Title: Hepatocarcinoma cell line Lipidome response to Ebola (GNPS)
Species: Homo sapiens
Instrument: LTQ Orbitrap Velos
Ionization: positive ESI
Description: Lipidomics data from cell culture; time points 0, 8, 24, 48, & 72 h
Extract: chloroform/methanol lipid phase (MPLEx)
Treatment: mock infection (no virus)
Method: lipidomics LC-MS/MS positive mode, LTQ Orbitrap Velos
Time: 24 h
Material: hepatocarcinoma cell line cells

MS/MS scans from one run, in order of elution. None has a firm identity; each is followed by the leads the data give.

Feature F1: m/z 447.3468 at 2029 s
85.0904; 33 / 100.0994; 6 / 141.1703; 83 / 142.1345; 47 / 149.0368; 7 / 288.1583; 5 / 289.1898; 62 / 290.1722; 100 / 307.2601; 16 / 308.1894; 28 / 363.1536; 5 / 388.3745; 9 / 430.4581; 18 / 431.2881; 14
Ion formula probably C28H47O4+. This scan alone may not settle the call. Some main peaks are unassigned, so the spectrum may be mixed.

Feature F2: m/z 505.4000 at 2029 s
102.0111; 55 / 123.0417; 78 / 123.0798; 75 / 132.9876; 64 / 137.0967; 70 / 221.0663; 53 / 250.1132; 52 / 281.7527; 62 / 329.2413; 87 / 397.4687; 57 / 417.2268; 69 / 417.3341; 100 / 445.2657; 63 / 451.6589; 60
Ion formula probably C30H53N2O4+. This scan alone may not settle the call.

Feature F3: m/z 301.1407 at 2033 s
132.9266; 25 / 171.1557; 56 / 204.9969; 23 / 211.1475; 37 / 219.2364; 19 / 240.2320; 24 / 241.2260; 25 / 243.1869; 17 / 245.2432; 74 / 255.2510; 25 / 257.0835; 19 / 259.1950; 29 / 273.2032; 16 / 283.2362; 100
Ion formula C16H22NaO4+; adduct and structure open. Another ion of the same compound would help confirm this.

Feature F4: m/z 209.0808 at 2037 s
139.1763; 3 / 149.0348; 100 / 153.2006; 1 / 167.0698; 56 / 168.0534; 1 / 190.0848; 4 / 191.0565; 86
Ion formula probably C11H13O4+. This scan alone may not settle the call. Some main peaks are unassigned, so the spectrum may be mixed.

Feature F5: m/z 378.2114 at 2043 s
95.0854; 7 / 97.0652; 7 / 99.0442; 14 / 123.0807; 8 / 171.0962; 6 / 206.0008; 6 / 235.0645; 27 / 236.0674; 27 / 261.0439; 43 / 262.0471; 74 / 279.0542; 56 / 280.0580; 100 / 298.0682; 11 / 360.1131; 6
Ion formula probably C17H32NO8+. The call may need more than this one scan.
